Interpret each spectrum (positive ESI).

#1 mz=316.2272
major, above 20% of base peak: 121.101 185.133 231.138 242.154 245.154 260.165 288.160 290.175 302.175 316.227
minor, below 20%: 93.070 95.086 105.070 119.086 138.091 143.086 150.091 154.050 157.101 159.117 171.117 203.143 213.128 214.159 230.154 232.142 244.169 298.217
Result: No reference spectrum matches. No formula scored well. Neutral losses: C4H8 to 260.165. Low-mass fragments fit 171.117 C13H15+, 159.117 C12H15+, 157.101 C12H13+, 150.091 C9H12NO+, 143.086 C11H11+, 138.091 C8H12NO+, 119.086 C9H11+, 105.070 C8H9+, 95.086 C7H11+, 93.070 C7H9+. It comes off at 491 s.

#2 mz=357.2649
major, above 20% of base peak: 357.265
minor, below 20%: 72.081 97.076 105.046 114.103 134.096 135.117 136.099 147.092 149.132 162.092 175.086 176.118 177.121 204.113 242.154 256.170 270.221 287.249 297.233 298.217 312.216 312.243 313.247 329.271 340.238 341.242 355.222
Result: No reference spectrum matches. Ranked ion formulas (unconfirmed): C21H33N4O+ (score 0.88, explains 82%). Top candidate: [M+H]+ of C21H32N4O. If C21H33N4O+: main product ions: 340.238 C21H30N3O+, 312.243 C20H30N3+, 298.217 C20H28NO+, 297.233 C20H29N2+, 287.249 C19H31N2+, 270.221 C19H28N+, 256.170 C17H22NO+, 242.154 C16H20NO+, 204.113 C11H14N3O+, 176.118 C10H14N3+, 175.086 C10H11N2O+, 162.092 C10H12NO+, 149.132 C11H17+, 147.092 C9H11N2+, 134.096 C9H12N+, 114.103 C5H12N3+, 97.076 C5H9N2+, 72.081 C4H10N+. Neutral losses: NH3 to 340.238, CH3NO to 312.243. It comes off at 488 s.

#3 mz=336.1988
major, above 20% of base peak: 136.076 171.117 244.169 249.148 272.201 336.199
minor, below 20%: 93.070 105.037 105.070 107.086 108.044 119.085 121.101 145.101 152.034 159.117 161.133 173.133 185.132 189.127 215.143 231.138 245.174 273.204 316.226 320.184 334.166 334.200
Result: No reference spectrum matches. No formula scored well. Low-mass fragments fit 173.133 C13H17+, 171.117 C13H15+, 161.133 C12H17+, 159.117 C12H15+, 145.101 C11H13+, 136.076 C8H10NO+, 119.085 C9H11+, 108.044 C6H6NO+, 107.086 C8H11+, 105.070 C8H9+, 93.070 C7H9+. It comes off at 486 s.

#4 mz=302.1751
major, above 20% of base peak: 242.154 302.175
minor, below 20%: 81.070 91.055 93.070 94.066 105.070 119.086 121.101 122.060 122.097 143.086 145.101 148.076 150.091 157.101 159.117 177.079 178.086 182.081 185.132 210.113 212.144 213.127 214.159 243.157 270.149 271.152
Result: Ion C18H24NO3+, likely [M+H]+ of C18H23NO3; structure open. It comes off at 493 s.
Peak assignments: m/z 81.070 C6H9+ | m/z 91.055 C7H7+ | m/z 93.070 C7H9+ | m/z 94.066 C6H8N+ | m/z 105.070 C8H9+ (C10H15NO3 lost) | m/z 119.086 C9H11+ (C9H13NO3 lost) | m/z 122.060 C7H8NO+ (C11H16O2 lost) | m/z 122.097 C8H12N+ (C10H12O3 lost) | m/z 143.086 C11H11+ (C7H13NO3 lost) | m/z 145.101 C11H13+ (C7H11NO3 lost) | m/z 148.076 C9H10NO+ (C9H14O2 lost) | m/z 150.091 C9H12NO+ (C9H12O2 lost) | m/z 157.101 C12H13+ (C6H11NO3 lost) | m/z 159.117 C12H15+ (C6H9NO3 lost) | m/z 178.086 C10H12NO2+ (C8H12O lost) | m/z 182.081 C9H12NO3+ (C9H12 lost) | m/z 185.132 C14H17+ (C4H7NO3 lost) | m/z 210.113 C11H16NO3+ (C7H8 lost) | m/z 212.144 C15H18N+ (C3H6O3 lost) | m/z 213.127 C15H17O+ (C3H7NO2 lost) | m/z 214.159 C15H20N+ (C3H4O3 lost) | m/z 242.154 C16H20NO+ (C2H4O2 lost) | m/z 270.149 C17H20NO2+ (CH4O lost) | m/z 302.175 C18H24NO3+ precursor

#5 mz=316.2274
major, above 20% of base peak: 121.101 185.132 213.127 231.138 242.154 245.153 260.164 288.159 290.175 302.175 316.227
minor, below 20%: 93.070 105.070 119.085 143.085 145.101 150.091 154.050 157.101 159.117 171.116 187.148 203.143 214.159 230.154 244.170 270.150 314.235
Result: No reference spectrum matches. No formula scored well. Neutral losses: C4H8 to 260.164. Low-mass fragments fit 171.116 C13H15+, 159.117 C12H15+, 157.101 C12H13+, 150.091 C9H12NO+, 145.101 C11H13+, 143.085 C11H11+, 119.085 C9H11+, 105.070 C8H9+, 93.070 C7H9+. It comes off at 493 s.

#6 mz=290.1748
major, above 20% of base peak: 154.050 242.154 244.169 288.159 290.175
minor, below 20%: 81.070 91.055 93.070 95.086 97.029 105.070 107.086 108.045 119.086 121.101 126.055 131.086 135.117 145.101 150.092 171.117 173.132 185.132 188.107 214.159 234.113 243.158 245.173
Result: The ion is C17H24NO3+. It comes off at 491 s.
Peak assignments: m/z 81.070 C6H9+ | m/z 91.055 C7H7+ (C10H17NO3 lost) | m/z 93.070 C7H9+ (C10H15NO3 lost) | m/z 95.086 C7H11+ (C10H13NO3 lost) | m/z 97.029 C5H5O2+ (C12H19NO lost) | m/z 105.070 C8H9+ (C9H15NO3 lost) | m/z 107.086 C8H11+ (C9H13NO3 lost) | m/z 108.045 C6H6NO+ (C11H18O2 lost) | m/z 119.086 C9H11+ (C8H13NO3 lost) | m/z 126.055 C6H8NO2+ (C11H16O lost) | m/z 131.086 C10H11+ (C7H13NO3 lost) | m/z 145.101 C11H13+ (C6H11NO3 lost) | m/z 150.092 C9H12NO+ (C8H12O2 lost) | m/z 154.050 C7H8NO3+ (C10H16 lost) | m/z 171.117 C13H15+ (C4H9NO3 lost) | m/z 173.132 C13H17+ (C4H7NO3 lost) | m/z 185.132 C14H17+ (C3H7NO3 lost) | m/z 188.107 C12H14NO+ (C5H10O2 lost) | m/z 214.159 C15H20N+ (C2H4O3 lost) | m/z 234.113 C13H16NO3+ (C4H8 lost) | m/z 242.154 C16H20NO+ (CH4O2 lost) | m/z 244.169 C16H22NO+ (CH2O2 lost) | m/z 290.175 C17H24NO3+ precursor

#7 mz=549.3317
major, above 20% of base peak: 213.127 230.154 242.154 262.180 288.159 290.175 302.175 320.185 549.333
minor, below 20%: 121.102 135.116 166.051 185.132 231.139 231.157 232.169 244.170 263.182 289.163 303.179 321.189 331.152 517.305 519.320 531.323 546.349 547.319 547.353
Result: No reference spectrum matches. No formula scored well. It comes off at 497 s.

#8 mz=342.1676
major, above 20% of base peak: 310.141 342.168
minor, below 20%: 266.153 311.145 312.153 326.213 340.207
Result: Ion C18H25NNaO4+, likely [M+Na]+ of C18H25NO4; structure open. This ion alone may not settle the call. It comes off at 492 s.
Peak assignments: m/z 266.153 C18H20NO+ (H5NaO3 lost) | m/z 310.141 C17H21NNaO3+ (CH4O lost) | m/z 342.168 C18H25NNaO4+ precursor

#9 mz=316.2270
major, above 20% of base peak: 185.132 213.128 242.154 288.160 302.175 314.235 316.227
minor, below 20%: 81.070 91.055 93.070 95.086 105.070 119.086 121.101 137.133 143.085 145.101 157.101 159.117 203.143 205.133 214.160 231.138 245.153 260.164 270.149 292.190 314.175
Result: Tentative composition C20H30NO2+. This scan alone may not settle the call. It comes off at 497 s.
Peak assignments: m/z 81.070 C6H9+ | m/z 91.055 C7H7+ | m/z 93.070 C7H9+ | m/z 95.086 C7H11+ | m/z 105.070 C8H9+ | m/z 119.086 C9H11+ (C11H19NO2 lost) | m/z 137.133 C10H17+ (C10H13NO2 lost) | m/z 143.085 C11H11+ (C9H19NO2 lost) | m/z 145.101 C11H13+ (C9H17NO2 lost) | m/z 157.101 C12H13+ (C8H17NO2 lost) | m/z 159.117 C12H15+ (C8H15NO2 lost) | m/z 185.132 C14H17+ (C6H13NO2 lost) | m/z 203.143 C14H19O+ (C6H11NO lost) | m/z 213.128 C15H17O+ (C5H13NO lost) | m/z 214.160 C15H20N+ (C5H10O2 lost) | m/z 231.138 C15H19O2+ (C5H11N lost) | m/z 242.154 C16H20NO+ (C4H10O lost) | m/z 245.153 C16H21O2+ (C4H9N lost) | m/z 260.164 C16H22NO2+ (C4H8 lost) | m/z 316.227 C20H30NO2+ precursor

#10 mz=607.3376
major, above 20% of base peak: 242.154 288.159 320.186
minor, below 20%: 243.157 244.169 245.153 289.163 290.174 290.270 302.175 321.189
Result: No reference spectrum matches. Ranked ion formulas (unconfirmed): C35H47N2O7+ (score 0.14, explains 93%). It comes off at 490 s.

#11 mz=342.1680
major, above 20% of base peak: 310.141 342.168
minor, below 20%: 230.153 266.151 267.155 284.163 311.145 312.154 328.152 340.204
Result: Tentative composition C18H25NNaO4+. This ion alone may not settle the call. It comes off at 495 s.
Peak assignments: m/z 230.153 C15H20NO+ (C3H5NaO3 lost) | m/z 266.151 C16H21NNaO+ (C2H4O3 lost) | m/z 310.141 C17H21NNaO3+ (CH4O lost) | m/z 328.152 C17H23NNaO4+ (CH2 lost) | m/z 342.168 C18H25NNaO4+ precursor

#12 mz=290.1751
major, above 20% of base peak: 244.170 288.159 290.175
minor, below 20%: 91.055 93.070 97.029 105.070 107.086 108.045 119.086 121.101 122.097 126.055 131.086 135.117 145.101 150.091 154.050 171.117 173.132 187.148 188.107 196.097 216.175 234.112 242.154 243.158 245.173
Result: The ion is C17H24NO3+. It comes off at 493 s.
Peak assignments: m/z 91.055 C7H7+ (C10H17NO3 lost) | m/z 93.070 C7H9+ (C10H15NO3 lost) | m/z 97.029 C5H5O2+ (C12H19NO lost) | m/z 105.070 C8H9+ (C9H15NO3 lost) | m/z 107.086 C8H11+ (C9H13NO3 lost) | m/z 108.045 C6H6NO+ (C11H18O2 lost) | m/z 119.086 C9H11+ (C8H13NO3 lost) | m/z 122.097 C8H12N+ (C9H12O3 lost) | m/z 126.055 C6H8NO2+ (C11H16O lost) | m/z 131.086 C10H11+ (C7H13NO3 lost) | m/z 145.101 C11H13+ (C6H11NO3 lost) | m/z 150.091 C9H12NO+ (C8H12O2 lost) | m/z 154.050 C7H8NO3+ (C10H16 lost) | m/z 171.117 C13H15+ (C4H9NO3 lost) | m/z 173.132 C13H17+ (C4H7NO3 lost) | m/z 187.148 C14H19+ (C3H5NO3 lost) | m/z 188.107 C12H14NO+ (C5H10O2 lost) | m/z 196.097 C10H14NO3+ (C7H10 lost) | m/z 216.175 C15H22N+ (C2H2O3 lost) | m/z 234.112 C13H16NO3+ (C4H8 lost) | m/z 242.154 C16H20NO+ (CH4O2 lost) | m/z 244.170 C16H22NO+ (CH2O2 lost) | m/z 290.175 C17H24NO3+ precursor

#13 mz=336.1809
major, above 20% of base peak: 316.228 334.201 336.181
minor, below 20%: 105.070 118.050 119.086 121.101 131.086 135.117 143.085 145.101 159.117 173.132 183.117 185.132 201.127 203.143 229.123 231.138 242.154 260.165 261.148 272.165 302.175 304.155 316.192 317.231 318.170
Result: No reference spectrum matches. No formula scored well. Neutral losses: H2O to 318.170, CH4O to 304.155, CH2O2 + H2O to 272.165, C2H5NO2 to 261.148. Low-mass fragments fit 173.132 C13H17+, 159.117 C12H15+, 145.101 C11H13+, 143.085 C11H11+, 131.086 C10H11+, 119.086 C9H11+, 118.050 C4H8NO3+, 105.070 C8H9+. It comes off at 495 s.

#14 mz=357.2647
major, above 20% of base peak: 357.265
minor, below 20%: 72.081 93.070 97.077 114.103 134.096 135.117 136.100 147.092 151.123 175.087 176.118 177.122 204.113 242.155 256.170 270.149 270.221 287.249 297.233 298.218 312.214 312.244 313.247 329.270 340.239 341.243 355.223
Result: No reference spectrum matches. Ranked ion formulas (unconfirmed): C21H33N4O+ (score 0.81, explains 75%). Top candidate: [M+H]+ of C21H32N4O. If C21H33N4O+: fragment formulas: 340.239 C21H30N3O+, 329.270 C20H33N4+, 312.244 C20H30N3+, 297.233 C20H29N2+, 287.249 C19H31N2+, 270.221 C19H28N+, 256.170 C17H22NO+, 242.155 C16H20NO+, 204.113 C11H14N3O+, 176.118 C10H14N3+, 175.087 C10H11N2O+, 151.123 C9H15N2+, 147.092 C9H11N2+, 134.096 C9H12N+, 114.103 C5H12N3+, 97.077 C5H9N2+, 93.070 C7H9+, 72.081 C4H10N+. Neutral losses: NH3 to 340.239, CO to 329.270, CH3NO to 312.244. It comes off at 490 s.

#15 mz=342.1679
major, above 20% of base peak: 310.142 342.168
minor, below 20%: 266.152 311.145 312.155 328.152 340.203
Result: Ion C18H25NNaO4+, likely [M+Na]+ of C18H25NO4; structure open. This ion alone may not settle the call. It comes off at 493 s.
Peak assignments: m/z 266.152 C16H21NNaO+ (C2H4O3 lost) | m/z 310.142 C17H21NNaO3+ (CH4O lost) | m/z 312.155 C17H23NNaO3+ (CH2O lost) | m/z 328.152 C17H23NNaO4+ (CH2 lost) | m/z 342.168 C18H25NNaO4+ precursor

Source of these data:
Organism: Dysidea (sponge)
Preparation in this study: Freeze-dried sponge tissue extracted in dichloromethane-methanol 1:1, resuspended in methanol; C18 reversed-phase UPLC, Bruker ImpactII Qq-TOF, positive ESI, data-dependent MS/MS.
Method: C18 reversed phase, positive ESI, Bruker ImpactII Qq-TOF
Material: frozen sponge tissue
Extract: dichloromethane-methanol (1:1)
Setting: Solomon Islands
Title: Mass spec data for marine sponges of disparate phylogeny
